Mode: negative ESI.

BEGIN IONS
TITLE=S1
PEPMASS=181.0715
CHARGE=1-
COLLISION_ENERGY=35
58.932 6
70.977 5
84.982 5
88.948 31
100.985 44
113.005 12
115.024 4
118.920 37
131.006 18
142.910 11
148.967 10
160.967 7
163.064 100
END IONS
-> Ion formula probably C6H13O6-. Some main peaks are unassigned, so the spectrum may be mixed. Retention time: 69.4 min.

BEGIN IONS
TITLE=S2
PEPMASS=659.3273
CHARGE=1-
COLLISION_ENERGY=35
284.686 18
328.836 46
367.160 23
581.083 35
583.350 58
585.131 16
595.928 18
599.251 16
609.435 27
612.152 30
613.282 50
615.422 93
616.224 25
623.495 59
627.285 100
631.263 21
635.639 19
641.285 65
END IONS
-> Ion formula probably C32H51O14-. This ion alone may not settle the call. Some main peaks are unassigned, so the spectrum may be mixed. Retention time: 69.5 min.

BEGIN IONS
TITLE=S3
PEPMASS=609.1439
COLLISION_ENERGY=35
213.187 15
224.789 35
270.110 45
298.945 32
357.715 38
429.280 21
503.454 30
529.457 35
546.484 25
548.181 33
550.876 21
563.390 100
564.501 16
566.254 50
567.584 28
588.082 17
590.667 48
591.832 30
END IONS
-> Ion formula probably C27H29O16-. This ion alone may not settle the call. Some main peaks are unassigned, so the spectrum may be mixed. Retention time: 69.0 min.

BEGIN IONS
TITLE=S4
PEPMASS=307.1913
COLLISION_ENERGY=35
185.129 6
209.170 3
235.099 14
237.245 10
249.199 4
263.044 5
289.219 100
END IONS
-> Ion formula probably C18H27O4-. Some main peaks are unassigned, so the spectrum may be mixed. Retention time: 69.1 min.

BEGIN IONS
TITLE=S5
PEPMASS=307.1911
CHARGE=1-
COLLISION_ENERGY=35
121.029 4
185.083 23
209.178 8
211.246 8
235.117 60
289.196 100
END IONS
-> Ion formula probably C18H27O4-. Some main peaks are unassigned, so the spectrum may be mixed. Retention time: 69.8 min.

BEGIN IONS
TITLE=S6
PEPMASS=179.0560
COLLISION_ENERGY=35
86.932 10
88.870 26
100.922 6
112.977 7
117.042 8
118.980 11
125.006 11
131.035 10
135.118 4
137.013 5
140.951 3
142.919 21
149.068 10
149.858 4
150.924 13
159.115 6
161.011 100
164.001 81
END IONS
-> Ion formula probably C6H11O6-. Some main peaks are unassigned, so the spectrum may be mixed. Retention time: 69.5 min.

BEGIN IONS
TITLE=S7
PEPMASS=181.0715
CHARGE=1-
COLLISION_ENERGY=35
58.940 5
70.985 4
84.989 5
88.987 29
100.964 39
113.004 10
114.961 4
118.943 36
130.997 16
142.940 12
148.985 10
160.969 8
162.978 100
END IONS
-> Ion formula probably C6H13O6-. This scan alone may not settle the call. Some main peaks are unassigned, so the spectrum may be mixed. Retention time: 69.3 min.

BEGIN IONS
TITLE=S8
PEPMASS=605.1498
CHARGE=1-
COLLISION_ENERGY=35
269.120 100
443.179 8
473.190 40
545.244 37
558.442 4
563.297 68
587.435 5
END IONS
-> Ion formula probably C28H29O15-. This scan alone may not settle the call. Some main peaks are unassigned, so the spectrum may be mixed. Retention time: 69.1 min.

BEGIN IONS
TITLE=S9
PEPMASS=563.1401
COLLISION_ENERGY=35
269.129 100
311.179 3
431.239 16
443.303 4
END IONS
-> The ion is C26H27O14-. This scan alone may not settle the call. Some main peaks are unassigned, so the spectrum may be mixed. The spectrum may be mixed. Retention time: 69.2 min.

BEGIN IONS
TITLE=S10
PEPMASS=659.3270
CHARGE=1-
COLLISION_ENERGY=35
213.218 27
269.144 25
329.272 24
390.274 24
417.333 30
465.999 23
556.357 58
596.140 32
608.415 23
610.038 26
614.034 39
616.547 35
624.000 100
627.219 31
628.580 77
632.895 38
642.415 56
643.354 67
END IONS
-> Ion formula probably C32H51O14-. This ion alone may not settle the call. Some main peaks are unassigned, so the spectrum may be mixed. Retention time: 69.5 min.

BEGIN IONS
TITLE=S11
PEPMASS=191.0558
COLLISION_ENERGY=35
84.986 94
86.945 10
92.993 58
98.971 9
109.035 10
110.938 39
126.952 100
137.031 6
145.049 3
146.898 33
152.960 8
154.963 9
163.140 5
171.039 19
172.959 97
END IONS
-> Ion formula probably C7H11O6-. Some main peaks are unassigned, so the spectrum may be mixed. Retention time: 68.9 min.

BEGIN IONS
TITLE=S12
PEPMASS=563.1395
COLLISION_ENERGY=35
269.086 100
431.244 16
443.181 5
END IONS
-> The ion is C26H27O14-. This scan alone may not settle the call. The spectrum may be mixed. Retention time: 68.8 min.

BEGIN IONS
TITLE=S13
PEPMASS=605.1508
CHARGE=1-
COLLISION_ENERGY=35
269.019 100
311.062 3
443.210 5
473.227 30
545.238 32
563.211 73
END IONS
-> Ion formula probably C28H29O15-. This scan alone may not settle the call. Some main peaks are unassigned, so the spectrum may be mixed. Retention time: 69.6 min.

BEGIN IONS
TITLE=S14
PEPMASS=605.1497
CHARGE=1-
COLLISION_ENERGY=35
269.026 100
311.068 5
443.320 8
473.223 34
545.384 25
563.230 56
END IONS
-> Ion formula probably C28H29O15-. This scan alone may not settle the call. Some main peaks are unassigned, so the spectrum may be mixed. Retention time: 69.5 min.

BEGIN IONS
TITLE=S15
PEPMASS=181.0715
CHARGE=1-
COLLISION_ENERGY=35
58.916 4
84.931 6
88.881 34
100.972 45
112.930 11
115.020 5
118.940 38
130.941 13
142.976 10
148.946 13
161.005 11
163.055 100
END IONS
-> Ion formula probably C6H13O6-. This scan alone may not settle the call. Some main peaks are unassigned, so the spectrum may be mixed. The spectrum may be mixed. Retention time: 69.0 min.

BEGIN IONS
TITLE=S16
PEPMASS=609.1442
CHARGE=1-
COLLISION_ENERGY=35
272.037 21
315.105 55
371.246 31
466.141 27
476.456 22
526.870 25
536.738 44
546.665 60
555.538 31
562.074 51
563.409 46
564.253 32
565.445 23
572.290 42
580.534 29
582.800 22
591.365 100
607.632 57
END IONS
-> Ion formula probably C27H29O16-. This scan alone may not settle the call. Some main peaks are unassigned, so the spectrum may be mixed. Retention time: 69.3 min.

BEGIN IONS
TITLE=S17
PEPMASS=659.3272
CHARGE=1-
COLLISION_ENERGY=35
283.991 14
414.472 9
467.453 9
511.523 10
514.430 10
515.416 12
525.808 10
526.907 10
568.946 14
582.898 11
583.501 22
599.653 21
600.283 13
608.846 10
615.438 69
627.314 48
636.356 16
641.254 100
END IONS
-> Ion formula probably C32H51O14-. This ion alone may not settle the call. Some main peaks are unassigned, so the spectrum may be mixed. Retention time: 69.6 min.

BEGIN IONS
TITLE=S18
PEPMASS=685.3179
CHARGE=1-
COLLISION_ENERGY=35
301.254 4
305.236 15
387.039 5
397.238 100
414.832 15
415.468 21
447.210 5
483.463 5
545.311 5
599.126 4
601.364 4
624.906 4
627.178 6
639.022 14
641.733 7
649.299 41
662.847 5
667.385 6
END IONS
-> Mass differences fit 2 H2O to 649.299. Candidate ion formulas, none certain: C32H49N2O14- 0.27. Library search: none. Retention time: 68.8 min.

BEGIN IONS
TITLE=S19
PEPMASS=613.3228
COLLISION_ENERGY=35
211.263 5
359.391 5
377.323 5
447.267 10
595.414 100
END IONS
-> Ion formula probably C31H49O12-. This scan alone may not settle the call. Some main peaks are unassigned, so the spectrum may be mixed. Retention time: 69.7 min.

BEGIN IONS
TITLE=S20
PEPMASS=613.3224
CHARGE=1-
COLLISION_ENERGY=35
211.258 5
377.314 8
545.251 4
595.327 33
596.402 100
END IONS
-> Ion formula probably C31H49O12-. This scan alone may not settle the call. Some main peaks are unassigned, so the spectrum may be mixed. Retention time: 69.5 min.

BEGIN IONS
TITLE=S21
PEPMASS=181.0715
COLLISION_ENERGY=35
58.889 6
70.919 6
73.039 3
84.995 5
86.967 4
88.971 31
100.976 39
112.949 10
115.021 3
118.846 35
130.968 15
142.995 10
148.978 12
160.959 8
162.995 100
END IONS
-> Ion formula probably C6H13O6-. This scan alone may not settle the call. Some main peaks are unassigned, so the spectrum may be mixed. Retention time: 69.8 min.

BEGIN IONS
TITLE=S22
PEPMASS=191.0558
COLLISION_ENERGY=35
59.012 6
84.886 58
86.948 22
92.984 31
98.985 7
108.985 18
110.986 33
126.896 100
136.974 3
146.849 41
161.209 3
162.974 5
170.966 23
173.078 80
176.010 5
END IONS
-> Ion formula probably C7H11O6-. This scan alone may not settle the call. Some main peaks are unassigned, so the spectrum may be mixed. Retention time: 69.3 min.

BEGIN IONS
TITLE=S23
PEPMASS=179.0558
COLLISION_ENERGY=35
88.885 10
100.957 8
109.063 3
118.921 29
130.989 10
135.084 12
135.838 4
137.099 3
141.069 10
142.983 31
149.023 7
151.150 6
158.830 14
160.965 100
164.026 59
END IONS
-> Ion formula probably C6H11O6-. Some main peaks are unassigned, so the spectrum may be mixed. Retention time: 68.9 min.

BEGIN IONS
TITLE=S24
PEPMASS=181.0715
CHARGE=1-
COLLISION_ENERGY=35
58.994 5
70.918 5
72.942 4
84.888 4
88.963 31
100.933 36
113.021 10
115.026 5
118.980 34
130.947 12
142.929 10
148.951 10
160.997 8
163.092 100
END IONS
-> Ion formula probably C6H13O6-. This scan alone may not settle the call. Some main peaks are unassigned, so the spectrum may be mixed. Retention time: 68.9 min.

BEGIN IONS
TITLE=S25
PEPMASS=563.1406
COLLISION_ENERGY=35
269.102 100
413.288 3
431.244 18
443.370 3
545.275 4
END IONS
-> The ion is C26H27O14-. This scan alone may not settle the call. The spectrum may be mixed. Retention time: 69.2 min.
Fragment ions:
- 269.102 C13H17O6-
Candidates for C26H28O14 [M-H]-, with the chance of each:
- Schaftoside, O=c1cc(-c2ccc(O)cc2)oc2c(C3OCC(O)C(O)C3O)c(O)c(C3OC(CO)C(O)C(O)C3O)c(O)c12, p=21%
- Apiin, O=c1cc(-c2ccc(O)cc2)oc2cc(OC3OC(CO)C(O)C(O)C3OC3OCC(O)(CO)C3O)cc(O)c12, p=5%
- not listed, p=74%

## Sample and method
Listed for the study as a whole: Petroselinum crispum, blank sample
MS platform: LTQ-FT (Thermo Fisher Scientific)
This injection: treatment: cultivation shelf grown, 15N labeled; tissue: shoot; organism: Petroselinum crispum; cultivar: Paramount
Data set: LC-MS analysis of parsley
